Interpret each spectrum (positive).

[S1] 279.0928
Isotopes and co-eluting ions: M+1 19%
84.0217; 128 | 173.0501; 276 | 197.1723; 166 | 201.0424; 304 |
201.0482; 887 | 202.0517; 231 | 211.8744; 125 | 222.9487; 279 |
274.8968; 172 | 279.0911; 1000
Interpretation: Best ion formula, uncertain: C18H16OP+. Retention 6.8 min. Collision energy 15.

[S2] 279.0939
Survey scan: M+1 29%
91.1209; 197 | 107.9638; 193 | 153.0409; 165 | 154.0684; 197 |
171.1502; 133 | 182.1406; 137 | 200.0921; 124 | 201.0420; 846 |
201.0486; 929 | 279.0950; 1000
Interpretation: Best ion formula, uncertain: C18H16OP+. Much of the strong signal is not assigned to this ion. Retention 6.5 min. Collision energy 15.

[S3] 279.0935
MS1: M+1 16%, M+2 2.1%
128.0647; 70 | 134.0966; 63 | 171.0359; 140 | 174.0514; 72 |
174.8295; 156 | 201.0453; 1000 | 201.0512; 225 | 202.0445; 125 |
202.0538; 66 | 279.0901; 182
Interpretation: [M+H]+ of C18H15OP; best candidate, uncertain: Triphenylphosphine oxide, O=P(c1ccccc1)(c1ccccc1)c1ccccc1. Class: Benzene and substituted derivatives. (p = 0.69). Retention 7.2 min. Collision energy 15.
Peak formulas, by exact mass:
201.0453 C12H10OP+ loss of C6H6
279.0901 precursor
Structure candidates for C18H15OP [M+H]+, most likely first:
Triphenylphosphine oxide, O=P(c1ccccc1)(c1ccccc1)c1ccccc1 69%
not listed 31%

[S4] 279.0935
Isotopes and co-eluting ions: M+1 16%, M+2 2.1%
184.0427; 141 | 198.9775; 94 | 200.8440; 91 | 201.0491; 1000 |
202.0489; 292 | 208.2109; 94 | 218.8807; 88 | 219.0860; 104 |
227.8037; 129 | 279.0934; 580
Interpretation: Ion formula C18H16OP+; adduct and structure open. Much of the strong signal is not assigned to this ion. Retention 7.2 min. Collision energy 15.

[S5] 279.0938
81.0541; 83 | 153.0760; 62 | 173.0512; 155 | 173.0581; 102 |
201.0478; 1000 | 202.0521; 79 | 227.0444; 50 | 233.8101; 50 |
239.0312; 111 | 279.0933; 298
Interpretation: [M+H]+ of C18H15OP; best candidate, uncertain: Triphenylphosphine oxide, O=P(c1ccccc1)(c1ccccc1)c1ccccc1. Class: Benzene and substituted derivatives. (p = 0.70). Retention 6.7 min. Collision energy 15.
Peak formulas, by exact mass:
201.0478 C12H10OP+ loss of C6H6
279.0933 precursor
Structure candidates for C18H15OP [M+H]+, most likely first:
Triphenylphosphine oxide, O=P(c1ccccc1)(c1ccccc1)c1ccccc1 70%
not listed 30%

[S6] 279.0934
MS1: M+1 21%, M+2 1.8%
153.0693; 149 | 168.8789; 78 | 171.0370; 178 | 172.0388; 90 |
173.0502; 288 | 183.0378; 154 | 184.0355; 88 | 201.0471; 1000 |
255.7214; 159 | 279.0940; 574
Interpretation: [M+H]+ of C18H15OP; best candidate, uncertain: Triphenylphosphine oxide, O=P(c1ccccc1)(c1ccccc1)c1ccccc1. Class: Benzene and substituted derivatives. A better scan would help confirm this. (p = 0.58). Retention 6.0 min. Collision energy 15.
Peak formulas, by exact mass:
201.0471 C12H10OP+ loss of C6H6
279.0940 precursor
Structure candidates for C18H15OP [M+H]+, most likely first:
Triphenylphosphine oxide, O=P(c1ccccc1)(c1ccccc1)c1ccccc1 58%
not listed 42%

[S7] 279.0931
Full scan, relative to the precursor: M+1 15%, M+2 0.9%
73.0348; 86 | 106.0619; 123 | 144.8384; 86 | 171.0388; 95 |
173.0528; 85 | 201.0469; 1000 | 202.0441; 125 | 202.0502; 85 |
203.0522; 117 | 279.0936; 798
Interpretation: Likely Triphenylphosphine oxide, O=P(c1ccccc1)(c1ccccc1)c1ccccc1 (C18H15OP, [M+H]+). Class: Benzene and substituted derivatives. (p = 0.86). Retention 6.2 min. Collision energy 15.
Peak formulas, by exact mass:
201.0469 C12H10OP+ (*P(=O)(c1ccccc1)c1ccccc1)
279.0936 precursor
Structure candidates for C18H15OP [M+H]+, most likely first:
Triphenylphosphine oxide, O=P(c1ccccc1)(c1ccccc1)c1ccccc1 86%
not listed 14%

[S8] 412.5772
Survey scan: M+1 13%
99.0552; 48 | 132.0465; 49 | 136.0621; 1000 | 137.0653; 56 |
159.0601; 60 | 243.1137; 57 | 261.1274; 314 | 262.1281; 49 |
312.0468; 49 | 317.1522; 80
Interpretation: Reads as multiply charged ion. Another ion of the same compound would help confirm this. (p = 0.90). Retention 5.1 min. Collision energy 15.

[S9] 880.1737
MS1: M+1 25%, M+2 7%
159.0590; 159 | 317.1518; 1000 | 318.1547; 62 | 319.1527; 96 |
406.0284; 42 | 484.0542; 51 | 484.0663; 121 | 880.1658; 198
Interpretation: Likely formula C27H44N7O18P3S ([M+H]+, ion C27H45N7O18P3S+). Class: Fatty Acyls. (p = 0.75). Retention 5.7 min. Collision energy 15.
Peak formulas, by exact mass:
159.0590 C6H11N2OS+
880.1658 precursor

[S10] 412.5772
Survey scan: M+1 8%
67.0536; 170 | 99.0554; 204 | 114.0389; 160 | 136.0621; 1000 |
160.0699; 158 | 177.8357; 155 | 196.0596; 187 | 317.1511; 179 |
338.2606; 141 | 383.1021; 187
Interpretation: Formula: undetermined. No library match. Retention 5.5 min. Collision energy 15.

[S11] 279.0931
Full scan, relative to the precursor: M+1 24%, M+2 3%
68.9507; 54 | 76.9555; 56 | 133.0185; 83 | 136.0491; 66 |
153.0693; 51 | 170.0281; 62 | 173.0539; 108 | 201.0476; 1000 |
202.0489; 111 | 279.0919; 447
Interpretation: [M+H]+ of C18H15OP; best candidate, uncertain: Triphenylphosphine oxide, O=P(c1ccccc1)(c1ccccc1)c1ccccc1. Class: Benzene and substituted derivatives. (p = 0.69). Retention 6.3 min. Collision energy 15.
Peak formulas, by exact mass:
201.0476 C12H10OP+ loss of C6H6
279.0919 precursor
Structure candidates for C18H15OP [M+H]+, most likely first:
Triphenylphosphine oxide, O=P(c1ccccc1)(c1ccccc1)c1ccccc1 69%
not listed 31%

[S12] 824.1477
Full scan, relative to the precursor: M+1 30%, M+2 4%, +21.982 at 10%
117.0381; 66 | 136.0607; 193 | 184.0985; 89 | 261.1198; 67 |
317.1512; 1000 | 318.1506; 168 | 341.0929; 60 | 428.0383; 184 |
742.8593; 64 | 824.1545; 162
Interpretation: Likely Propionyl-CoA, CCC(=O)SCCNC(=O)CCNC(=O)C(O)C(C)(C)COP(=O)(O)OP(=O)(O)OCC1OC(n2cnc3c(N)ncnc32)C(O)C1OP(=O)(O)O (C24H40N7O17P3S, [M+H]+). Class: Fatty Acyls. (p = 0.77). Retention 5.4 min. Collision energy 15.
Peak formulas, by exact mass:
117.0381 C5H9OS+ (*CCSC(=O)CC)
824.1545 precursor
Structure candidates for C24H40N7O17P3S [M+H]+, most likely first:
Propionyl-CoA, CCC(=O)SCCNC(=O)CCNC(=O)C(O)C(C)(C)COP(=O)(O)OP(=O)(O)OCC1OC(n2cnc3c(N)ncnc32)C(O)C1OP(=O)(O)O 77%
CC(=O)CSCCNC(=O)CCNC(=O)C(O)C(C)(C)COP(=O)(O)OP(=O)(O)OCC1OC(n2cnc3c(N)ncnc32)C(O)C1OP(=O)(O)O 8%
not listed 15%

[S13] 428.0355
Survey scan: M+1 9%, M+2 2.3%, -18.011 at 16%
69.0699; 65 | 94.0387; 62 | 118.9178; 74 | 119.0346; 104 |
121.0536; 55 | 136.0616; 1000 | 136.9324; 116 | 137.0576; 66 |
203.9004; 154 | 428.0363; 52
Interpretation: [M+H]+ of C10H15N5O10P2; probably Adenosine 3',5'-diphosphate, Nc1ncnc2c1ncn2C1OC(COP(=O)(O)O)C(OP(=O)(O)O)C1O or a near isomer. (p = 0.87). Retention 5.2 min. Collision energy 15.
Peak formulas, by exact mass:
69.0699 C5H9+
94.0387 C4H4N3+
428.0363 precursor
Structure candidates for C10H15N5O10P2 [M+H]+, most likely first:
Adenosine 3',5'-diphosphate, Nc1ncnc2c1ncn2C1OC(COP(=O)(O)O)C(OP(=O)(O)O)C1O 44%
adenosine-2'-5'-diphosphate, Nc1ncnc2c1ncn2C1OC(COP(=O)(O)O)C(O)C1OP(=O)(O)O 6%
Adenosine 5'-diphosphate, Nc1ncnc2c1ncn2C1OC(COP(=O)(O)OP(=O)(O)O)C(O)C1O 6%
Nc1ncnc2c1ncn2C1OC(COP(=O)(O)O)C(O)(P(=O)(O)O)C1O 5%
Nc1ncnc2c1ncn2C1(P(=O)(O)OP(=O)(O)O)OC(CO)C(O)C1O 5%
not listed 34%

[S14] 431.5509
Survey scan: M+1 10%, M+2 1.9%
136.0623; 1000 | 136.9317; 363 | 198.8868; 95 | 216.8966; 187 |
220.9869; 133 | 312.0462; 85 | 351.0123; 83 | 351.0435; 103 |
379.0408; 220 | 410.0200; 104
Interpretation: Reads as multiply charged ion. Another ion of the same compound would help confirm this. (p = 0.90). Retention 5.1 min. Collision energy 15.

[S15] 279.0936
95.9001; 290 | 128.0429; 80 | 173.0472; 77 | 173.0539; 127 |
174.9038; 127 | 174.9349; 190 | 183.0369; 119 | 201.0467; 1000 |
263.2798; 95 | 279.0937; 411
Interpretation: [M+H]+ of C18H15OP; best candidate, uncertain: Triphenylphosphine oxide, O=P(c1ccccc1)(c1ccccc1)c1ccccc1. Class: Benzene and substituted derivatives. (p = 0.61). Retention 5.8 min. Collision energy 15.
Peak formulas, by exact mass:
201.0467 C12H10OP+ loss of C6H6
279.0937 precursor
Structure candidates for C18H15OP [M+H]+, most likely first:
Triphenylphosphine oxide, O=P(c1ccccc1)(c1ccccc1)c1ccccc1 61%
not listed 39%

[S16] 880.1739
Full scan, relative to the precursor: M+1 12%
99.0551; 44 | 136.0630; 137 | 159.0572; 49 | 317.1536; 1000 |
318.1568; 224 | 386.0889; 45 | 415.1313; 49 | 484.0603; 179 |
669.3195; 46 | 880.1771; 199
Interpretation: Likely formula C27H44N7O18P3S ([M+H]+, ion C27H45N7O18P3S+). Class: Fatty Acyls. (p = 0.79). Retention 5.8 min. Collision energy 15.
Peak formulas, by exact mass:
99.0551 C4H7N2O+
880.1771 precursor

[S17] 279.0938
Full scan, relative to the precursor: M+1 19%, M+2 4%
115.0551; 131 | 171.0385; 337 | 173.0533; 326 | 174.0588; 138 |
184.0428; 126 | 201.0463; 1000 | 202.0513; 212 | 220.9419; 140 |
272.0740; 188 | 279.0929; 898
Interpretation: Triphenylphosphine oxide, O=P(c1ccccc1)(c1ccccc1)c1ccccc1; C18H15OP, [M+H]+. No standard was run. Retention 7.3 min. Collision energy 15.

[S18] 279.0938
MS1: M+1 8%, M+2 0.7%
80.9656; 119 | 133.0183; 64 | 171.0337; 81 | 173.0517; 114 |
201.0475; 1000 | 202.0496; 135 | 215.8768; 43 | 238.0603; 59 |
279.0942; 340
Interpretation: Likely Triphenylphosphine oxide, O=P(c1ccccc1)(c1ccccc1)c1ccccc1 (C18H15OP, [M+H]+). Class: Benzene and substituted derivatives. (p = 0.70). Retention 5.2 min. Collision energy 15.
Peak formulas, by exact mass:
201.0475 C12H10OP+ (*P(=O)(c1ccccc1)c1ccccc1)
279.0942 precursor
Structure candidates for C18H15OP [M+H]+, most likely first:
Triphenylphosphine oxide, O=P(c1ccccc1)(c1ccccc1)c1ccccc1 70%
not listed 30%

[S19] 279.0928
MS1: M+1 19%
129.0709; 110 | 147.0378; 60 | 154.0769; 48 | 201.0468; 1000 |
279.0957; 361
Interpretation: Likely Triphenylphosphine oxide, O=P(c1ccccc1)(c1ccccc1)c1ccccc1 (C18H15OP, [M+H]+). Class: Benzene and substituted derivatives. (p = 0.80). Retention 6.8 min. Collision energy 15.
Peak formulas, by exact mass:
201.0468 C12H10OP+ (*P(=O)(c1ccccc1)c1ccccc1)
Structure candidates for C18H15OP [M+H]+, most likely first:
Triphenylphosphine oxide, O=P(c1ccccc1)(c1ccccc1)c1ccccc1 80%
(3-diphenylphosphanylcyclopenta-2,4-dien-1-ylidene)methanol, OC=C1C=CC(P(c2ccccc2)c2ccccc2)=C1 6%
not listed 14%

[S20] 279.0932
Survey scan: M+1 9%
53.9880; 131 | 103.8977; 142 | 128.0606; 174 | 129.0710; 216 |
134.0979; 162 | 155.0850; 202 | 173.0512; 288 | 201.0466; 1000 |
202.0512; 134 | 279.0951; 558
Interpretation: [M+H]+ of C18H15OP; best candidate, uncertain: Triphenylphosphine oxide, O=P(c1ccccc1)(c1ccccc1)c1ccccc1. Retention 7.5 min. Collision energy 15.

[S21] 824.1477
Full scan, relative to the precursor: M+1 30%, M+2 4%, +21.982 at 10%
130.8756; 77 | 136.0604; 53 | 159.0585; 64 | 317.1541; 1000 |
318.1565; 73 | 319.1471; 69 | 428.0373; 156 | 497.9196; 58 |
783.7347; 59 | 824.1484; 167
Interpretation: Likely Propionyl-CoA, CCC(=O)SCCNC(=O)CCNC(=O)C(O)C(C)(C)COP(=O)(O)OP(=O)(O)OCC1OC(n2cnc3c(N)ncnc32)C(O)C1OP(=O)(O)O (C24H40N7O17P3S, [M+H]+). Class: Fatty Acyls. (p = 0.77). Retention 5.4 min. Collision energy 15.
Peak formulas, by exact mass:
159.0585 C6H11N2OS+
824.1484 precursor
Structure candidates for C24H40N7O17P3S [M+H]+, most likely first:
Propionyl-CoA, CCC(=O)SCCNC(=O)CCNC(=O)C(O)C(C)(C)COP(=O)(O)OP(=O)(O)OCC1OC(n2cnc3c(N)ncnc32)C(O)C1OP(=O)(O)O 77%
CC(=O)CSCCNC(=O)CCNC(=O)C(O)C(C)(C)COP(=O)(O)OP(=O)(O)OCC1OC(n2cnc3c(N)ncnc32)C(O)C1OP(=O)(O)O 8%
not listed 15%

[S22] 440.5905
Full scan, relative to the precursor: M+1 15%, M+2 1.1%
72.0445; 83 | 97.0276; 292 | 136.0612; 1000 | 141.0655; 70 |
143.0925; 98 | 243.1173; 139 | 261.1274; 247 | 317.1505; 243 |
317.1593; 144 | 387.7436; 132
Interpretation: Reads as multiply charged ion. Another ion of the same compound would help confirm this. (p = 0.90). Retention 5.8 min. Collision energy 15.

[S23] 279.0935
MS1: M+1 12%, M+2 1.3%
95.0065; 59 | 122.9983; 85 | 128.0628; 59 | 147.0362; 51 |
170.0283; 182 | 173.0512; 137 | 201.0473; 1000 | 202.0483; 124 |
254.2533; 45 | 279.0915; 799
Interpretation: [M+H]+ of C18H15OP; best candidate, uncertain: Triphenylphosphine oxide, O=P(c1ccccc1)(c1ccccc1)c1ccccc1. Class: Benzene and substituted derivatives. (p = 0.68). Retention 5.4 min. Collision energy 15.
Peak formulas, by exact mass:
122.9983 C6H4OP+
201.0473 C12H10OP+ loss of C6H6
279.0915 precursor
Structure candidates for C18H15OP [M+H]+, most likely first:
Triphenylphosphine oxide, O=P(c1ccccc1)(c1ccccc1)c1ccccc1 68%
not listed 32%

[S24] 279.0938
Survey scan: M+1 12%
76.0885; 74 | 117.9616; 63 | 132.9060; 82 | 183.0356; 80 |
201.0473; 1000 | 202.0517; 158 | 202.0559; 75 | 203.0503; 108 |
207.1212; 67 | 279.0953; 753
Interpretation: Likely Triphenylphosphine oxide, O=P(c1ccccc1)(c1ccccc1)c1ccccc1 (C18H15OP, [M+H]+). Class: Benzene and substituted derivatives. A better scan would help confirm this. (p = 0.88). Retention 5.6 min. Collision energy 15.
Peak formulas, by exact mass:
201.0473 C12H10OP+ (*P(=O)(c1ccccc1)c1ccccc1)
279.0953 precursor
Structure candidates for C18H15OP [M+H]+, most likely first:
Triphenylphosphine oxide, O=P(c1ccccc1)(c1ccccc1)c1ccccc1 88%
not listed 12%

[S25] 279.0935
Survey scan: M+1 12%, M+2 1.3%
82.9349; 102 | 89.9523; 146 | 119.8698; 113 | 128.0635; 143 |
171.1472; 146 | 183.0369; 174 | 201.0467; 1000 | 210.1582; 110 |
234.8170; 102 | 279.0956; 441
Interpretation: Likely Triphenylphosphine oxide, O=P(c1ccccc1)(c1ccccc1)c1ccccc1 (C18H15OP, [M+H]+). Class: Benzene and substituted derivatives. (p = 0.84). Retention 5.4 min. Collision energy 15.
Peak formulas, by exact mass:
201.0467 C12H10OP+ (*P(=O)(c1ccccc1)c1ccccc1)
Structure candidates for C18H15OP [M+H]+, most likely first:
Triphenylphosphine oxide, O=P(c1ccccc1)(c1ccccc1)c1ccccc1 84%
not listed 16%

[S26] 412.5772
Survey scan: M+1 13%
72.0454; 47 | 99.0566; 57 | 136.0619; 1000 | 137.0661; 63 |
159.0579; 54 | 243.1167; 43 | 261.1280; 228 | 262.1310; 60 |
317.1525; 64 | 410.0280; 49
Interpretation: Reads as multiply charged ion. Another ion of the same compound would help confirm this. (p = 0.90). Retention 5.1 min. Collision energy 15.

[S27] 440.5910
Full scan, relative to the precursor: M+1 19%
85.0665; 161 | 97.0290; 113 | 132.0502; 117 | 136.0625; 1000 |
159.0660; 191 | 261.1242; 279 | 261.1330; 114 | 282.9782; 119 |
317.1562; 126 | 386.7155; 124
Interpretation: Reads as multiply charged ion. Another ion of the same compound would help confirm this. (p = 0.90). Retention 5.6 min. Collision energy 15.

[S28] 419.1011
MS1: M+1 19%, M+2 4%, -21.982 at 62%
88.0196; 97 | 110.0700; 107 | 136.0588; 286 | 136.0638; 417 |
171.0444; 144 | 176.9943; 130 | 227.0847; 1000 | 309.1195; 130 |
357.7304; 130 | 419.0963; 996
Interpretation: Formula: undetermined. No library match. Retention 5.1 min. Collision energy 15.

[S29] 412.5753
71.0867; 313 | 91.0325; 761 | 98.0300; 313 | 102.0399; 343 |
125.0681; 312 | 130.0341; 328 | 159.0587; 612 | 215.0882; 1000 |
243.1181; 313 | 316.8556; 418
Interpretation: Reads as multiply charged ion. Another ion of the same compound would help confirm this. (p = 0.90). Retention 5.7 min. Collision energy 15.

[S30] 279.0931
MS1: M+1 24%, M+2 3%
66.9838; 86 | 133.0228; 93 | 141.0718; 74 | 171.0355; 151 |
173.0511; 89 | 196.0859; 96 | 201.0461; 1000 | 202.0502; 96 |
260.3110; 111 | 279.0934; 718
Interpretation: [M+H]+ of C18H15OP; best candidate, uncertain: Triphenylphosphine oxide, O=P(c1ccccc1)(c1ccccc1)c1ccccc1. Class: Benzene and substituted derivatives. (p = 0.68). Retention 6.3 min. Collision energy 15.
Peak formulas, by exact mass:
201.0461 C12H10OP+ loss of C6H6
279.0934 precursor
Structure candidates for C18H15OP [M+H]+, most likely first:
Triphenylphosphine oxide, O=P(c1ccccc1)(c1ccccc1)c1ccccc1 68%
not listed 32%

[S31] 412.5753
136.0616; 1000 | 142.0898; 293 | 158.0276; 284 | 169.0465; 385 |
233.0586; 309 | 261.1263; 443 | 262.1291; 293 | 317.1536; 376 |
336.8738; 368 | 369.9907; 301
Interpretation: Reads as multiply charged ion. Another ion of the same compound would help confirm this. (p = 0.90). Retention 5.7 min. Collision energy 15.

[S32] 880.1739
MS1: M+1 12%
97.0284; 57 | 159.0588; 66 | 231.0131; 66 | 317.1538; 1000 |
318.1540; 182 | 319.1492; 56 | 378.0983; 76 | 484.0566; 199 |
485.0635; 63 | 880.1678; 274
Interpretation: Likely formula C27H44N7O18P3S ([M+H]+, ion C27H45N7O18P3S+). Class: Fatty Acyls. (p = 0.87). Retention 5.8 min. Collision energy 15.
Peak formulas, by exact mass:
97.0284 C5H5O2+
159.0588 C6H11N2OS+
880.1678 precursor
Structure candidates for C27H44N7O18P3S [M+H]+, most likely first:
CCC(=O)OC1C(OP(=O)(O)O)C(COP(=O)(O)OP(=O)(O)OCC(C)(C)C(O)C(=O)NCCC(=O)NCCSC(=O)CC)OC1n1cnc2c(N)ncnc21 (in silico) 13%
not listed 87%

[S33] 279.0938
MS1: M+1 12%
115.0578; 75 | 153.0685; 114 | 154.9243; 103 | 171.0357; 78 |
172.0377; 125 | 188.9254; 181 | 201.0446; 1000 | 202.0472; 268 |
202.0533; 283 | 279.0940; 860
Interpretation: [M+H]+ of C18H15OP; best candidate, uncertain: Triphenylphosphine oxide, O=P(c1ccccc1)(c1ccccc1)c1ccccc1. Class: Benzene and substituted derivatives. (p = 0.69). Retention 5.6 min. Collision energy 15.
Peak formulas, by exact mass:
201.0446 C12H10OP+ loss of C6H6
279.0940 precursor
Structure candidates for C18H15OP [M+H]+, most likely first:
Triphenylphosphine oxide, O=P(c1ccccc1)(c1ccccc1)c1ccccc1 69%
not listed 31%

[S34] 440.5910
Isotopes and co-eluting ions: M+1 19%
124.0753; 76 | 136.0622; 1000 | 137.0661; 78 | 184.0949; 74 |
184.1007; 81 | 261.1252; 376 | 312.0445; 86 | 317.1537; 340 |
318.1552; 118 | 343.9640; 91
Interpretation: Reads as multiply charged ion. Another ion of the same compound would help confirm this. (p = 0.90). Retention 5.6 min. Collision energy 15.

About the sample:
Acquired on: Waters SYNAPT G2-S
